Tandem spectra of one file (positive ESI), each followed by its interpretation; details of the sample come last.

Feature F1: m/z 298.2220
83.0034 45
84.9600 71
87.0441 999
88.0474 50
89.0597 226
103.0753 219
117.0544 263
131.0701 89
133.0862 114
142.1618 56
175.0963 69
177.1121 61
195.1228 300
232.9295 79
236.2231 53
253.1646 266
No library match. No formula scored well. Losses from the precursor: C2H7N to 253.1646. Small ions: 89.0597 C4H9O2+, 87.0441 C4H7O2+. Possible markers: 89.0597 (polyethylene glycol unit). It comes off at 188 s.

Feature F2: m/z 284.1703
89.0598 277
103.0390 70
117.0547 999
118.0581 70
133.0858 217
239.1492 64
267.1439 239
[M+NH4]+ of C11H22O7; best candidate, uncertain: COC(=O)COCCOCCOCCOCCO. Class: Carboxylic acids and derivatives. It comes off at 190 s.
Annotated peaks: 267.1439 = C11H23O7+ (NH3 lost) | 239.1492 = C10H23O6+ (CH3NO lost) | 133.0858 = C6H13O3+ (C5H13NO4 lost) | 117.0547 = C5H9O3+ (C6H17NO4 lost) | 103.0390 = C4H7O3+ (C7H19NO4 lost) | 89.0598 = C4H9O2+ (C7H17NO5 lost)
Chance of each structure for C11H22O7 [M+NH4]+: COC(=O)COCCOCCOCCOCCO 0.69 | not listed 0.31

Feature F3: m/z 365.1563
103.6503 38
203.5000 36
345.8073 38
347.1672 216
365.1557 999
Ion formula C14H30KO8+; adduct and structure open. This ion alone may not settle the call. It comes off at 199 s.

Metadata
Mass spectrometer: Q Exactive
Run type: blank
Method: positive mode
Project: Marine DOM Hawaii K-Bay Survey
Accession: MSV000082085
